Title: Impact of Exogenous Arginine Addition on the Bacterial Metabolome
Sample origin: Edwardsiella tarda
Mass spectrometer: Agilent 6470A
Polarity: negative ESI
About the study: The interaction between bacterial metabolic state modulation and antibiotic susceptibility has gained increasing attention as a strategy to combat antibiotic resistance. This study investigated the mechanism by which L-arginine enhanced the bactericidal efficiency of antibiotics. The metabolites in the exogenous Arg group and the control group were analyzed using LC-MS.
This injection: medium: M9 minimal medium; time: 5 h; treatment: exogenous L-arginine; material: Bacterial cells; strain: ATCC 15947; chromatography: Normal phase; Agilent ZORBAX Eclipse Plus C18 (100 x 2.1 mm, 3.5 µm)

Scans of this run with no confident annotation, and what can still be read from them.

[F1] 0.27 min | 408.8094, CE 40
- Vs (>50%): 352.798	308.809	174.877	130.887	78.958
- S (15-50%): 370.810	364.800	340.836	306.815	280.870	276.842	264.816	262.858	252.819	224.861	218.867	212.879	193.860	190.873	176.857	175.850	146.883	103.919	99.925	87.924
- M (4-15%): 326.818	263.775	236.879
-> Reads as inorganic or metal-containing ion. (p = 0.80) The spectrum may be mixed.

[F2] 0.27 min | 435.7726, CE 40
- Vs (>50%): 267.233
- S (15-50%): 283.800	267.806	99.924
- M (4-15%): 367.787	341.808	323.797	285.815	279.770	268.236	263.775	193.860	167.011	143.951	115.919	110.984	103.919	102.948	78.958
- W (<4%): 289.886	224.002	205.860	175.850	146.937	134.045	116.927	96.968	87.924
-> Reads as inorganic or metal-containing ion. (p = 0.65) The spectrum may be mixed.

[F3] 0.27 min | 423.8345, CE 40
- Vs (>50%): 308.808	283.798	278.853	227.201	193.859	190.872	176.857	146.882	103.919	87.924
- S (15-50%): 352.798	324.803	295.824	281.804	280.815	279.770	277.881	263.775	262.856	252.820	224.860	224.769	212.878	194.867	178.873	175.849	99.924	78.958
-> Reads as inorganic or metal-containing ion. (p = 0.80) The spectrum may be mixed.

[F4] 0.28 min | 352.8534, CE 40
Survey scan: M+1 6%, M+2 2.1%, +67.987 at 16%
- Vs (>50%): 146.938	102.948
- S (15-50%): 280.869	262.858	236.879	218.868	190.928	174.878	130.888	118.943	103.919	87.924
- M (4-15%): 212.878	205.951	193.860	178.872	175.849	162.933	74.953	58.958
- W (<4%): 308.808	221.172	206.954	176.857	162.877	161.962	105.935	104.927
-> Reads as inorganic or metal-containing ion. (p = 0.80)

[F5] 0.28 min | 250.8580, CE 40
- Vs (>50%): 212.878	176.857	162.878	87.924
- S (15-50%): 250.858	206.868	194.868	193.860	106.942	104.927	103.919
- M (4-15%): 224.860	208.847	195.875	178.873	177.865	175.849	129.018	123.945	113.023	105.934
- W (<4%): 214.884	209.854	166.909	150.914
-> Reads as inorganic or metal-containing ion. (p = 0.80) The spectrum may be mixed.

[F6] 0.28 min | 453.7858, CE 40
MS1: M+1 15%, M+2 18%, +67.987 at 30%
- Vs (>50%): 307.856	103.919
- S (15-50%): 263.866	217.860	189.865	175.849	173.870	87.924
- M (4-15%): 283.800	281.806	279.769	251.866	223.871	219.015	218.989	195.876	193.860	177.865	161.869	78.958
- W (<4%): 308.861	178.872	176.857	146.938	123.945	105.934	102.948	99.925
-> Reads as inorganic or metal-containing ion. (p = 0.80)

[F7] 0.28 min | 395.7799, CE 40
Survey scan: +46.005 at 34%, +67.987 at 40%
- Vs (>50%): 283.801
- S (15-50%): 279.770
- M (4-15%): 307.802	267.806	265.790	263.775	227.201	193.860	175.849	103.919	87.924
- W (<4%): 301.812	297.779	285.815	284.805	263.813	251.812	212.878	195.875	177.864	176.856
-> Reads as inorganic or metal-containing ion. (p = 0.80)

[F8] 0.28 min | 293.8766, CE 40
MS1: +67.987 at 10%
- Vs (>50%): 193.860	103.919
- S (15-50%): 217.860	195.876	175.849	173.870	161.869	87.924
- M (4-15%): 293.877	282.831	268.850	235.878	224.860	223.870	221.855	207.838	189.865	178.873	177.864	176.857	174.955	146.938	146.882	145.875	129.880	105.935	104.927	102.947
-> Reads as inorganic or metal-containing ion. (p = 0.80)

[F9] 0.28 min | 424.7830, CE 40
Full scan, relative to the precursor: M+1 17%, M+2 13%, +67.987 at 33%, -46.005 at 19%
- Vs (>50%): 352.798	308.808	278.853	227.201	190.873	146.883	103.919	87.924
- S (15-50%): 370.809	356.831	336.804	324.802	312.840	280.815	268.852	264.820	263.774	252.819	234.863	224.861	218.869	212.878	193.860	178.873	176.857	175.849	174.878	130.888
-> Reads as inorganic or metal-containing ion. (p = 0.80)

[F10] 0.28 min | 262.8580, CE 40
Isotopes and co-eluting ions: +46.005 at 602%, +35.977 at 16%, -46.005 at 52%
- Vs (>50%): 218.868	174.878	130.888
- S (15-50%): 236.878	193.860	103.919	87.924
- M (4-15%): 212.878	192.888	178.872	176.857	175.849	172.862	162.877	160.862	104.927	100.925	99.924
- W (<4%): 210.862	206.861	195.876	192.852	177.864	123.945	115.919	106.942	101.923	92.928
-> Reads as inorganic or metal-containing ion. (p = 0.80)

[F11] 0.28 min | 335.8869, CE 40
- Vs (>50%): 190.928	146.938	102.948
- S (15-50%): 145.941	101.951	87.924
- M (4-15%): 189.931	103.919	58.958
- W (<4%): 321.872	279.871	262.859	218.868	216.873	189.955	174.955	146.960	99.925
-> Reads as inorganic or metal-containing ion. (p = 0.80) The spectrum may be mixed.

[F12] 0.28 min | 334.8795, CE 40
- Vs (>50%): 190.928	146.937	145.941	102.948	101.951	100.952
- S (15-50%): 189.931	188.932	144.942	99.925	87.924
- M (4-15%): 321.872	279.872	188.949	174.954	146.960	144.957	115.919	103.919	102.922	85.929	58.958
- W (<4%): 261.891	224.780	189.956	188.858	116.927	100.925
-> Reads as inorganic or metal-containing ion. (p = 0.80) The spectrum may be mixed.

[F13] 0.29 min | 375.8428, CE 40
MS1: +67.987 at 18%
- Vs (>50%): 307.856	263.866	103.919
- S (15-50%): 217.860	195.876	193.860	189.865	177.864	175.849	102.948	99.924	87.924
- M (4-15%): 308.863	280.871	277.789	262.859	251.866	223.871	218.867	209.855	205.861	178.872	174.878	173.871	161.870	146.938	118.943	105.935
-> Reads as inorganic or metal-containing ion. (p = 0.80)

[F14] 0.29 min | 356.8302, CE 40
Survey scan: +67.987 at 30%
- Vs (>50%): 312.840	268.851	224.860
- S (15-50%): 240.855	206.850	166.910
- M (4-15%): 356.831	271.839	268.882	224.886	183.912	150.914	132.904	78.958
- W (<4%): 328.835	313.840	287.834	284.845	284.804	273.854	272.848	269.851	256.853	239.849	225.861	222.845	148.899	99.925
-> Reads as inorganic or metal-containing ion. (p = 0.80)

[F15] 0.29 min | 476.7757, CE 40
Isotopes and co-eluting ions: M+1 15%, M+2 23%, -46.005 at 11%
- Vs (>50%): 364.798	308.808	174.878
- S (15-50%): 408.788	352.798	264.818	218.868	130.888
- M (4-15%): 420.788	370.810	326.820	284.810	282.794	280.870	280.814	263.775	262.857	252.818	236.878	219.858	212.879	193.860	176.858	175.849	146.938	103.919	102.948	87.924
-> Reads as inorganic or metal-containing ion. (p = 0.80)

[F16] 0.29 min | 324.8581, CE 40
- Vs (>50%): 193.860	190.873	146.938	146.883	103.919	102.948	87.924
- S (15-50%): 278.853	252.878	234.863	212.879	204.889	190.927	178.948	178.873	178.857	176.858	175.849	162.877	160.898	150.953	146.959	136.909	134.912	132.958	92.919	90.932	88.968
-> Reads as inorganic or metal-containing ion. (p = 0.80) The spectrum may be mixed.

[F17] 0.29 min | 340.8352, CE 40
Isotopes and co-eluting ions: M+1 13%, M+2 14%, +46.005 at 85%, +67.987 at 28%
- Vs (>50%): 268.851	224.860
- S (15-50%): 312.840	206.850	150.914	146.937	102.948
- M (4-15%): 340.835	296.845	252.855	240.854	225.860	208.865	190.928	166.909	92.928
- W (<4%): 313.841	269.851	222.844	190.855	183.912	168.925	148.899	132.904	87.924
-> Reads as inorganic or metal-containing ion. (p = 0.80)

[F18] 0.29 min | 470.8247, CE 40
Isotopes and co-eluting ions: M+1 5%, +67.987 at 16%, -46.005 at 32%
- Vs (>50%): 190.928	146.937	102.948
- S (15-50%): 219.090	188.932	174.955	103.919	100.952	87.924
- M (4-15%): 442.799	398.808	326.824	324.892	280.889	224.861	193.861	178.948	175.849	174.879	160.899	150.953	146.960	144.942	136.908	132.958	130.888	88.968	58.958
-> Reads as inorganic or metal-containing ion. (p = 0.80)

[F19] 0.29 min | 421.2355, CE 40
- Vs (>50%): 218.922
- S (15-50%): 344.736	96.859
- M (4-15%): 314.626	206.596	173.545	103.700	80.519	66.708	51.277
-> Ion formula probably C20H38O7P-. This scan alone may not settle the call. Much of the strong signal is not assigned to this ion. The spectrum may be mixed.
